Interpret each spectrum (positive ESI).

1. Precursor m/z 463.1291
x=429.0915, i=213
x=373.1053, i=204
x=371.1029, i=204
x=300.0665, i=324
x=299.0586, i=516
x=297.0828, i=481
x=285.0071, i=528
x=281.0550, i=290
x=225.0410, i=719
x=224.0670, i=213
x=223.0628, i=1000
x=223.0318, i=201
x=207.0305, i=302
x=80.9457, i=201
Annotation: No confident formula. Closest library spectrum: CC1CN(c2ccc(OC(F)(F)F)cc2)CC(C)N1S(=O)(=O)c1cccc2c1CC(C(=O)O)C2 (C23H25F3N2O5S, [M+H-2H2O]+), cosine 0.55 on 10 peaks; too weak to name it. Eluted at 10.1 min.

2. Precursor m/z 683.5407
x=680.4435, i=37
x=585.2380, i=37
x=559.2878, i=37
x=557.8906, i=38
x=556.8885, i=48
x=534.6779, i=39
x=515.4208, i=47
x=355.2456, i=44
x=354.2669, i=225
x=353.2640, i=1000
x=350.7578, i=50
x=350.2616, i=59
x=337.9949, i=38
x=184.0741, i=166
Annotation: Ion formula probably C38H76NaO8+. This scan alone may not settle the call. (p = 0.83). Eluted at 10.2 min.
Peak assignments: m/z 355.2456 C20H35O5+

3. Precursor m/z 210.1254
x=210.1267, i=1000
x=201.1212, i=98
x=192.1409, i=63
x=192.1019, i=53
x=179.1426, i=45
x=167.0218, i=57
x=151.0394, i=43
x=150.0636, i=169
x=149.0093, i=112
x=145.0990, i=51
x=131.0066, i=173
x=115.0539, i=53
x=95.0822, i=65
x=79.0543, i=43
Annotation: By mass alone: 115.0539 C9H7+, 79.0543 C6H7+. No confident formula. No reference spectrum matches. Eluted at 10.2 min.

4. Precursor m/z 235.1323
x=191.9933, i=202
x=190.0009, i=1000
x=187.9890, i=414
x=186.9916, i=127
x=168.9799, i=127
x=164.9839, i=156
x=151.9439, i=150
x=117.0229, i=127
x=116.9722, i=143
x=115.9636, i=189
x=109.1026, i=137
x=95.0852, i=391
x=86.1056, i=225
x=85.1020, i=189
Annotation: Ion formula probably C14H19O3+. Some main peaks are unassigned, so the spectrum may be mixed. Eluted at 10.3 min.

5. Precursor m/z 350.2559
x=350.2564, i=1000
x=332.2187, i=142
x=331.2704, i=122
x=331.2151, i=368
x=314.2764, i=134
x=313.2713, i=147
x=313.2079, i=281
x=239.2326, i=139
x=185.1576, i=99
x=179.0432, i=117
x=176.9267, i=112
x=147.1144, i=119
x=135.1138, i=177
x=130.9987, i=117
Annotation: Losses from the precursor: HCl to 314.2764. No confident formula. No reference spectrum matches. Eluted at 10.3 min.

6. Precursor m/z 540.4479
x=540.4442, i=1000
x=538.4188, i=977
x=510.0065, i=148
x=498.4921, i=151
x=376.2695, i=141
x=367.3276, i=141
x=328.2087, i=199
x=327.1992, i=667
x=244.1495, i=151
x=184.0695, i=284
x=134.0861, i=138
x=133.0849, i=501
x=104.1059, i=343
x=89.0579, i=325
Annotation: By mass alone: 104.1059 C5H14NO+, 89.0579 C4H9O2+. No confident formula. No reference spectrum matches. Eluted at 10.3 min.

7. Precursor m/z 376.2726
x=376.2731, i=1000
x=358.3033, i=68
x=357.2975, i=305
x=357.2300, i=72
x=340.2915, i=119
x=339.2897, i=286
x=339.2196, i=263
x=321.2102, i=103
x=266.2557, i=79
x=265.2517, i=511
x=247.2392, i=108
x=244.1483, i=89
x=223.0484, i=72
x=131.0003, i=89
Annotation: No confident formula. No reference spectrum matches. Eluted at 10.5 min.

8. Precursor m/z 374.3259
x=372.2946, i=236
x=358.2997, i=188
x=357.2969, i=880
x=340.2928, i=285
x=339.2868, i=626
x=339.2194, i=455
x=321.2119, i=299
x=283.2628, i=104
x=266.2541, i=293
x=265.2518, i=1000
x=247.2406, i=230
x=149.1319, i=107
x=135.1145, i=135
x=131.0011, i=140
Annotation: Probably MG 18:1, C21H40O4, as [M+NH4]+. (p = 0.90). Eluted at 10.5 min.
Peak assignments: m/z 357.2969 C21H41O4+ (NH3 lost) | m/z 339.2868 C21H39O3+ (H2O + NH3 lost) | m/z 283.2628 C18H35O2+ (C3H9NO2 lost) | m/z 265.2518 C18H33O+ | m/z 247.2406 C18H31+ | m/z 149.1319 C11H17+ | m/z 135.1145 C10H15+

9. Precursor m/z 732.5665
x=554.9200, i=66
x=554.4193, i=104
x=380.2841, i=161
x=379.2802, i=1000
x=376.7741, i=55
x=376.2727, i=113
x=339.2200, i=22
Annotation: Ion formula probably C41H81NO7P+. Eluted at 10.5 min.

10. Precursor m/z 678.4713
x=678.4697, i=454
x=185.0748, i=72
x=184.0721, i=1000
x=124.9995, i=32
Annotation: Probably PC 27:1;O, C35H68NO9P, as [M+H]+. (p = 0.71). Eluted at 10.5 min.
Peak assignments: m/z 678.4697 C35H69NO9P+ precursor | m/z 184.0721 C5H15NO4P+

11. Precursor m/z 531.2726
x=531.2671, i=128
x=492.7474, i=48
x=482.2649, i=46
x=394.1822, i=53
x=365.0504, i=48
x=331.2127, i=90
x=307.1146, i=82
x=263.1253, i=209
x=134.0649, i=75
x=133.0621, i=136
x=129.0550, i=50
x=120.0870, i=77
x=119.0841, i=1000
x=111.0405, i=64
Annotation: Ion formula probably C33H39O6+. Another ion of the same compound would help confirm this. (p = 0.83). Eluted at 10.6 min.
Peak assignments: m/z 531.2671 C33H39O6+ precursor | m/z 307.1146 C16H19O6+ | m/z 263.1253 C15H19O4+ | m/z 119.0841 C9H11+

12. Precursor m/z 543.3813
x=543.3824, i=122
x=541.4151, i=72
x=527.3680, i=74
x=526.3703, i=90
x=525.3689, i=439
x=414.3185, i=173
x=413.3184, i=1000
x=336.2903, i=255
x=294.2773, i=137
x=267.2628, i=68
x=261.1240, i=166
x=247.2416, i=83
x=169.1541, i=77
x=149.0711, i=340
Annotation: Losses from the precursor: H2O to 525.3689. No confident formula. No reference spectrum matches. Eluted at 10.7 min.

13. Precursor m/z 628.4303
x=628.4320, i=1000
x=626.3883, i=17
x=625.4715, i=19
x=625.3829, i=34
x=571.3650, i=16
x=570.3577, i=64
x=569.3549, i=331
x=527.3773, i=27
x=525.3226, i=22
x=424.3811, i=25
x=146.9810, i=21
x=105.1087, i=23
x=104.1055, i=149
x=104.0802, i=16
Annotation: Losses from the precursor: C3H9N to 569.3549. By mass alone: 104.1055 C5H14NO+. No confident formula. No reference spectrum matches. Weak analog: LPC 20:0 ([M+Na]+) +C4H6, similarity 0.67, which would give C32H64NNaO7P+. Eluted at 11.0 min.

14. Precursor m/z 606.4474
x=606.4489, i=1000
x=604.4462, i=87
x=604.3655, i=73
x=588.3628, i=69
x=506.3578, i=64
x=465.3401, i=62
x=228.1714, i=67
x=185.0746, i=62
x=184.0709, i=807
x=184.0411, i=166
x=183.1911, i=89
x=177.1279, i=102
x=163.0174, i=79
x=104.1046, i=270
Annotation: Likely formula C32H64NO7P ([M+H]+, ion C32H65NO7P+). Class: Glycerophospholipids. (p = 0.76). Eluted at 11.1 min.
Peak assignments: m/z 606.4489 C32H65NO7P+ precursor | m/z 506.3578 C26H53NO6P+ | m/z 228.1714 C16H22N+ | m/z 184.0709 C5H15NO4P+

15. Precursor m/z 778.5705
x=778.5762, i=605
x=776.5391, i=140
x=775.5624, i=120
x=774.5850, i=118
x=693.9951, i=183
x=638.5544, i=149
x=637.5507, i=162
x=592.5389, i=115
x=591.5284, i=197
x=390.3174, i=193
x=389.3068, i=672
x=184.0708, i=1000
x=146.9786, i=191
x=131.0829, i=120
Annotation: Losses from the precursor: C2H8NO4P to 637.5507. No confident formula. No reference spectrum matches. Eluted at 11.2 min.

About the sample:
Sample origin: Mus musculus
Acquired on: Bruker impact HD (Q-TOF)
Preparation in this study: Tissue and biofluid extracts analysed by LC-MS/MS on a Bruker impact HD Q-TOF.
Sample: time: embryonic day 17.5
Project: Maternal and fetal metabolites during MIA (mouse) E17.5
